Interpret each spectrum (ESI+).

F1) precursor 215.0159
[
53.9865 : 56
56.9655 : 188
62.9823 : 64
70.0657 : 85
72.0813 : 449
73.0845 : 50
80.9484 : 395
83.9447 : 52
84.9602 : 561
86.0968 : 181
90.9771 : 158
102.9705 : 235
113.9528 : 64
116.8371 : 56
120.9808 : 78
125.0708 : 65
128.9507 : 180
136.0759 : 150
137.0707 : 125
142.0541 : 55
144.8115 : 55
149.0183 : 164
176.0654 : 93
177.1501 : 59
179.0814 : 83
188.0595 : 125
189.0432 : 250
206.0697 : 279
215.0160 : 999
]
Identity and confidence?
Formula: undetermined. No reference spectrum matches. Retention 21 s.

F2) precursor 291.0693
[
72.0814 : 66 "C4H10N+"
80.9484 : 37
86.0969 : 21
118.0863 : 40
129.1022 : 22
159.0276 : 999 "C5H4N4NaO+ loss of C5H8O4"
160.0309 : 61
161.0318 : 128
164.9203 : 50
175.1075 : 27
176.0655 : 219
176.1107 : 39
200.0415 : 24
212.9786 : 20
229.9548 : 21
232.0264 : 31
291.0696 : 112 "C10H12N4NaO5+ (precursor)"
]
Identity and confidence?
Likely Inosine, O=c1nc[nH]c2c1ncn2C1OC(CO)C(O)C1O (C10H12N4O5, [M+Na]+). Retention 22 s.
Structure candidates for C10H12N4O5 [M+Na]+, most likely first: Inosine, O=c1nc[nH]c2c1ncn2C1OC(CO)C(O)C1O: 0.80 | Allopurinol riboside, OCC1OC(n2ncc3c(O)ncnc32)C(O)C1O: 0.03 | other: 0.17

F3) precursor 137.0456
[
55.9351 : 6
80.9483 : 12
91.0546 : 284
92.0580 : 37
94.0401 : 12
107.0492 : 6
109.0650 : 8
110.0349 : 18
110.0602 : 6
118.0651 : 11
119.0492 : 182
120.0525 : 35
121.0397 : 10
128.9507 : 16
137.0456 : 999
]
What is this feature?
Composition C5H5N4O+; not identified further. Retention 20 s.

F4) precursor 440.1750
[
65.0932 : 65
71.0584 : 65
80.9483 : 239
111.8742 : 58
149.0184 : 106
212.0639 : 761 "C6H11N3NaO4+"
291.1024 : 76
311.1325 : 365 "C11H20N4NaO5+ loss of C5H7NO3"
323.0964 : 167 "C11H16N4NaO6+ loss of C5H11NO2"
341.1060 : 852
342.1096 : 99
380.7359 : 66
381.7997 : 72
422.1626 : 159
440.1749 : 999 "C16H27N5NaO8+ (precursor)"
]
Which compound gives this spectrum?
Likely formula C16H27N5O8 ([M+Na]+, ion C16H27N5NaO8+). Retention 25 s.
Structure candidates for C16H27N5O8 [M+Na]+, most likely first: CC(C)C(NC(=O)CNC(=O)C(CC(N)=O)NC(=O)CCC(N)C(=O)O)C(=O)O (in silico): 0.11 | other: 0.89

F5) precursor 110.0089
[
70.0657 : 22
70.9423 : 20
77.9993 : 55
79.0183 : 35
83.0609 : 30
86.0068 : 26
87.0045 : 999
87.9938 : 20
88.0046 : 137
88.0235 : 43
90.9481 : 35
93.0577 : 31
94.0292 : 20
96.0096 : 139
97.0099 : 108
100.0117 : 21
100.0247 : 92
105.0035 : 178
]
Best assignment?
Probably not a sample metabolite as such: magnesium adduct ion, MgC3H4NO2+. Retention 24 s.

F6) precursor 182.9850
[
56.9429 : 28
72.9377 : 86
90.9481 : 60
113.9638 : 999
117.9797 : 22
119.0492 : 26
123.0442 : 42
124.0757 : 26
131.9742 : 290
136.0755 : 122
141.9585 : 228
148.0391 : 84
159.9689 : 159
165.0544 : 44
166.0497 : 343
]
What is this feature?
Likely inorganic or metal-containing ion. Retention 24 s.

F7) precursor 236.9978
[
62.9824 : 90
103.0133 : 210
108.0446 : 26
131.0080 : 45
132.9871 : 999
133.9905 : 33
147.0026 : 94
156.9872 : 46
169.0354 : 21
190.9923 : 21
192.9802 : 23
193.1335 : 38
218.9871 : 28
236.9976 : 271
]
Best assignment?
Likely inorganic or metal-containing ion. This scan alone may not settle the call. Retention 19 s.

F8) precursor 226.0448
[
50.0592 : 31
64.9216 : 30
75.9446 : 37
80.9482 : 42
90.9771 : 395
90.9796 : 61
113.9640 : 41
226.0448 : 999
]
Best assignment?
Likely inorganic or metal-containing ion. Retention 22 s.

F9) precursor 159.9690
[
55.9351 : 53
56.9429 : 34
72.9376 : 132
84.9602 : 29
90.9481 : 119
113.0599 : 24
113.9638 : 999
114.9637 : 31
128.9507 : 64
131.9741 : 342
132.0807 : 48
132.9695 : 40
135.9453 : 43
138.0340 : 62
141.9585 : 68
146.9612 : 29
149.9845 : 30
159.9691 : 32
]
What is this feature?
Likely inorganic or metal-containing ion. Retention 26 s.

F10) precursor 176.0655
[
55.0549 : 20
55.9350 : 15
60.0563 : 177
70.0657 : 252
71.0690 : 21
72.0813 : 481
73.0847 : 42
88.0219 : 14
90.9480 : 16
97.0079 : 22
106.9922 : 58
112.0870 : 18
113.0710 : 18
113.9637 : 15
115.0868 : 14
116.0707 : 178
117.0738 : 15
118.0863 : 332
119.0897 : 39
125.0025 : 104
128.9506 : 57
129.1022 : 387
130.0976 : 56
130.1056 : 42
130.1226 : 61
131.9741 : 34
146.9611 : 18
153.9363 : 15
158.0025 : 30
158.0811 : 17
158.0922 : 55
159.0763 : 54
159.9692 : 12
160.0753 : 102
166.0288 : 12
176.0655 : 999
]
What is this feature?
Formula: undetermined. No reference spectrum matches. Retention 22 s.

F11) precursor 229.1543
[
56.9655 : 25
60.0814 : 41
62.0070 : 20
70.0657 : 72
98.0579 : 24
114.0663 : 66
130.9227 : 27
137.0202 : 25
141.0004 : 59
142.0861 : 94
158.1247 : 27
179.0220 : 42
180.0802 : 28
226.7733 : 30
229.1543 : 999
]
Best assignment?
Tentative composition C11H21N2O3+. Retention 24 s.

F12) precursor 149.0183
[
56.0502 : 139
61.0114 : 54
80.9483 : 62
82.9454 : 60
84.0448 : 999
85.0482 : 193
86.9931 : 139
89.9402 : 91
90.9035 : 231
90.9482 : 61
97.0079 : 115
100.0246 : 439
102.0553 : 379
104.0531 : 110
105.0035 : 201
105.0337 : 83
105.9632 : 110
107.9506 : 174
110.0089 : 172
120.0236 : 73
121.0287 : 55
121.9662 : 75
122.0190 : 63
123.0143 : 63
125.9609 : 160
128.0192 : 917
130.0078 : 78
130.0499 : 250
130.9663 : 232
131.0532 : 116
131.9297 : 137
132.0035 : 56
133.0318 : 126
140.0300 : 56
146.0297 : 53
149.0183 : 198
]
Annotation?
Formula: undetermined. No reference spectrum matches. Retention 25 s.

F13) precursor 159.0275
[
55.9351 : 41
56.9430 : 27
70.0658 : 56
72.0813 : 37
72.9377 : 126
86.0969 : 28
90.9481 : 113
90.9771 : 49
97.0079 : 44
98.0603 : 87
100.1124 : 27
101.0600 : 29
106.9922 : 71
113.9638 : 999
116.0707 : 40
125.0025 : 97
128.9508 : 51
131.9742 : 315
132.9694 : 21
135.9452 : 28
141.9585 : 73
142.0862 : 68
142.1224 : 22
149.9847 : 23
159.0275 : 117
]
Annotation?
Likely inorganic or metal-containing ion. This scan alone may not settle the call. Retention 21 s.

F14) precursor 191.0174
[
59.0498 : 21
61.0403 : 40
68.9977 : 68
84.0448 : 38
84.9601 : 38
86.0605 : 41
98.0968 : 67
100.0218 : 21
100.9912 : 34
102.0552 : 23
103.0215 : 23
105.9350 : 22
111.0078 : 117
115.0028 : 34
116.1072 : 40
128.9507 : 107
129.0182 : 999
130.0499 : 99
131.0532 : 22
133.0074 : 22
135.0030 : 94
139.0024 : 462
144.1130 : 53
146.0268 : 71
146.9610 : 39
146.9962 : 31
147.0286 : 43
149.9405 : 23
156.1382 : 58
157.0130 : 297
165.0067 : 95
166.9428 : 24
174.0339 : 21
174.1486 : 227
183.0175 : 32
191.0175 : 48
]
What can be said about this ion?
Likely inorganic or metal-containing ion. This scan alone may not settle the call. Retention 19 s.

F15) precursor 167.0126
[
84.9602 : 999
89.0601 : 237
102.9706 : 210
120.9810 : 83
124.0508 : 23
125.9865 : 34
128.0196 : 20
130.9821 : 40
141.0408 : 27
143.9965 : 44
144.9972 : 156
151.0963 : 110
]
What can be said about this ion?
Likely inorganic or metal-containing ion. Retention 23 s.

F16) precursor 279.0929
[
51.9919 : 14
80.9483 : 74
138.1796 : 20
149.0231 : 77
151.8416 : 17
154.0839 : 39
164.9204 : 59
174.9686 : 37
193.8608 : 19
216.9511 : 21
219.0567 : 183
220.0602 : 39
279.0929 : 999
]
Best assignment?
Tentative composition C18H16OP+. This scan alone may not settle the call. Retention 23 s.

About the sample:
Sample origin: Homo sapiens
Mass spectrometer: Q Exactive
Sample metadata: material: blood plasma
Data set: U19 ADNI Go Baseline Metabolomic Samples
Tags: plasma
